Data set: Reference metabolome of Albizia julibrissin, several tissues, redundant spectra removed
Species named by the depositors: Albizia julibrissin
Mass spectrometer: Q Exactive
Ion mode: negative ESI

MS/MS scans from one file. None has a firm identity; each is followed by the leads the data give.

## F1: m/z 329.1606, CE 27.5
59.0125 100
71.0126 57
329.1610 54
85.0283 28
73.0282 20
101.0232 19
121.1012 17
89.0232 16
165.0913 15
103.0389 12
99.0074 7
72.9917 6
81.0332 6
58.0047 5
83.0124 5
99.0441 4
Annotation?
Likely formula C16H26O7 ([M-H]-, ion C16H25O7-).

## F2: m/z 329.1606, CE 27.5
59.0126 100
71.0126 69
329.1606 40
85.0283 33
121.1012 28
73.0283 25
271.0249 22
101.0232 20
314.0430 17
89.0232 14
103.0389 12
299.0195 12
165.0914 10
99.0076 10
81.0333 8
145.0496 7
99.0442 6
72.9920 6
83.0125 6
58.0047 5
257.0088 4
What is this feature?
Likely formula C16H26O7 ([M-H]-, ion C16H25O7-).

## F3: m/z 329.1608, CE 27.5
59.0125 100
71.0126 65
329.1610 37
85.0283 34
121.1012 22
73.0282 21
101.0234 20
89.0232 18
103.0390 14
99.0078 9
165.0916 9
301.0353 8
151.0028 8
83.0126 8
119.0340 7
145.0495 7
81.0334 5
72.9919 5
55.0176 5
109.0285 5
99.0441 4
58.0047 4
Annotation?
Likely formula C16H26O7 ([M-H]-, ion C16H25O7-).

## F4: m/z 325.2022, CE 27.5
325.2022 100 C18H29O5- (precursor)
310.0123 31
229.1441 14 C12H21O4- loss of C6H8O
279.1972 13 C17H27O3- loss of CH2O2
307.1912 13 C18H27O4- loss of H2O
282.0176 12
227.1284 12 C12H19O4- loss of C6H10O
151.1121 9 C10H15O-
171.1018 8 C9H15O3-
197.1178 8 C11H17O3-
201.1127 7 C10H17O4-
185.1180 5 C10H17O3-
115.0755 5 C6H11O2-
215.1284 5 C11H19O4-
141.0910 5
199.1336 5 C11H19O3-
289.1808 5 C18H25O3- loss of 2 H2O
209.1187 4 C12H17O3-
183.1387 3 C11H19O2-
261.1865 3 C17H25O2- loss of CH2O2 + H2O
59.0126 3
95.0491 3
153.1278 3 C10H17O-
111.0802 3
181.1230 2 C11H17O2-
123.0806 2
213.1127 2 C11H17O4-
72.9919 2
What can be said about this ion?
Ion formula C18H29O5-; adduct and structure open.

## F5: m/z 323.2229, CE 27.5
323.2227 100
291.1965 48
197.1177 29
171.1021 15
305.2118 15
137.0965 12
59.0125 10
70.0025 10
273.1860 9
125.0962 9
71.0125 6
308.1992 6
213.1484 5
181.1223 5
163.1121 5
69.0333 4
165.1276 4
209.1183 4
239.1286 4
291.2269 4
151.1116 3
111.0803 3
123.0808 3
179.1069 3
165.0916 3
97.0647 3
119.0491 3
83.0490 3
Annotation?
Precursor loses H2O to 305.2118, CH4O to 291.1965.

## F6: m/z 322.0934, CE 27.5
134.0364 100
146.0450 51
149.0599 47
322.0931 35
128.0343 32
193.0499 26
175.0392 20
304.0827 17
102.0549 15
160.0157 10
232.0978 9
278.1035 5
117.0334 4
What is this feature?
Precursor loses H2O to 304.0827, C5H7NO3 to 193.0499.

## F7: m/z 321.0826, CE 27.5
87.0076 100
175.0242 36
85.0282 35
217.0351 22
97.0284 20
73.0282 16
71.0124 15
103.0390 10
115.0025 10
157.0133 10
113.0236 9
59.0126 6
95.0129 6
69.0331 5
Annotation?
Ion formula probably C12H17O10-. The call may need more than this one scan.

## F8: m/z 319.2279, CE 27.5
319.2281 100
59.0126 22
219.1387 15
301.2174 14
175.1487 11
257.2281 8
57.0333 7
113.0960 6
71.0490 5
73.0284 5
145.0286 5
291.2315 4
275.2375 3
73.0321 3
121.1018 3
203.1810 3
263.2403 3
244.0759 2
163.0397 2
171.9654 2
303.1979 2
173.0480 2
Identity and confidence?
Precursor loses H2O to 301.2174, CO2 to 275.2375.

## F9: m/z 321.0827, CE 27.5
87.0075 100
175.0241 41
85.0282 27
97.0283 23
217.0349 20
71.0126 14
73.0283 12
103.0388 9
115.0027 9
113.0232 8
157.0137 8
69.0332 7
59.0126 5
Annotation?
Ion formula probably C12H17O10-. The call may need more than this one scan.

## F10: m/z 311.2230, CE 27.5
311.2231 100 C18H31O4- (precursor)
293.2124 30 C18H29O3- loss of H2O
183.0116 14
197.0271 9
267.2325 9 C17H31O2- loss of CO2
249.2223 6 C17H29O- loss of CH2O3
265.2160 2
59.0124 2
129.0914 2 C7H13O2-
294.2145 2
211.1326 2
127.1119 2
197.1186 1 C11H17O3-
Which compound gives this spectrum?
Ion formula probably C18H31O4-. The call may need more than this one scan.

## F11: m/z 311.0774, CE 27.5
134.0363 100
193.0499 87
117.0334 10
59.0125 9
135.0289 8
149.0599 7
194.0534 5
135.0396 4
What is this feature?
Ion formula probably C14H15O8-. The call may need more than this one scan.

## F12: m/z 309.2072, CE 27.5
291.1969 100 C18H27O3- loss of H2O
309.2070 76 C18H29O4- (precursor)
137.0964 52 C9H13O-
155.1069 52 C9H15O2-
171.1019 50 C9H15O3-
193.1229 35 C12H17O2-
83.0490 30
84.0204 10
292.1997 10
80.0254 10
247.2068 9 C17H27O- loss of CH2O3
139.1120 9 C9H15O-
265.2167 7 C17H29O2- loss of CO2
99.0804 7
153.0910 6
97.0646 6
125.0960 6
70.8860 6
211.1333 6 C12H19O3- loss of C6H10O
151.1120 5 C10H15O-
81.0335 5
263.2021 5 C17H27O2- loss of CH2O2
127.1117 4
167.1073 4 C10H15O2-
197.1179 4 C11H17O3-
209.1180 4 C12H17O3-
115.0756 4 C6H11O2-
Annotation?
Ion formula probably C18H29O4-. The call may need more than this one scan.

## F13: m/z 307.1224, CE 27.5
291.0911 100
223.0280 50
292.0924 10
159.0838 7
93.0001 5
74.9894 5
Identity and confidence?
Formula candidates: C13H23O6S- 0.13.

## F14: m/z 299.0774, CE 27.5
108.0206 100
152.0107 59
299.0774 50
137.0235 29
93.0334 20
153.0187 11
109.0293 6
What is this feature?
Precursor loses C6H10O4 to 153.0187. By mass alone: 109.0293 C6H5O2-, 108.0206 C4H2N3O-.

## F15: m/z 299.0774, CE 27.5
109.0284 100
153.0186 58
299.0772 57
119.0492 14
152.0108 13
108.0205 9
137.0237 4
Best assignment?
Precursor loses C6H10O4 to 153.0186. By mass alone: 108.0205 C4H2N3O-.

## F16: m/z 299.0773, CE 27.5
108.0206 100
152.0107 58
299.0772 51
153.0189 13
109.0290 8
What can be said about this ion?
Precursor loses C6H10O4 to 153.0189. By mass alone: 108.0206 C4H2N3O-.

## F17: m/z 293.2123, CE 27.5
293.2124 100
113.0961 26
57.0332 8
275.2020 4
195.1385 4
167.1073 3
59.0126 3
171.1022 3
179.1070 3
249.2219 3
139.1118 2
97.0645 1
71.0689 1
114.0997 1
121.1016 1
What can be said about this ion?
Ion formula probably C18H29O3-. The call may need more than this one scan.

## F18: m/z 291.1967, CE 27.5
291.1967 100 C18H27O3- (precursor)
185.1176 15 C10H17O3-
121.1012 12
125.0962 6
197.1180 4 C11H17O3- loss of C7H10
273.1852 2
263.2011 2 C17H27O2- loss of CO
209.1180 2 C12H17O3- loss of C6H10
111.0805 2
57.0333 2
211.1332 2 C12H19O3- loss of C6H8
247.2066 2 C17H27O- loss of CO2
97.0646 1
93.0698 1
141.1273 1
123.0802 1
195.1382 1 C12H19O2- loss of C6H8O
59.0124 1
223.1332 1 C13H19O3- loss of C5H8
247.1334 1 C15H19O3- loss of C3H8
147.0808 1 C10H11O-
167.1071 1 C10H15O2-
95.0492 1
167.1434 1 C11H19O-
Best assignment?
Likely the lipid FA 18:4;O (C18H28O3, [M-H]-).

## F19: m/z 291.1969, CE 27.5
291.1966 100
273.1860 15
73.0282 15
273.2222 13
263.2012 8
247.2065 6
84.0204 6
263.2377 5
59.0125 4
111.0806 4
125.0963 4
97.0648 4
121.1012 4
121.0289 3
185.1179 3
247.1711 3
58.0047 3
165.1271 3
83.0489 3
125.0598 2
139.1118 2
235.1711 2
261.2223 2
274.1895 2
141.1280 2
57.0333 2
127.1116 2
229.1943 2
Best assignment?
Likely formula C18H28O3 ([M-H]-, ion C18H27O3-).
